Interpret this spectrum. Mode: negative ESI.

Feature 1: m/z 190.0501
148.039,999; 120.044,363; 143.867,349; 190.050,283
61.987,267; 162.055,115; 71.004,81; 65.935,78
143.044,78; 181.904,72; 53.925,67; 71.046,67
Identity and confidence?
Losses from the precursor: CO to 162.055, C2H2O to 148.039. Energy setting: 30.
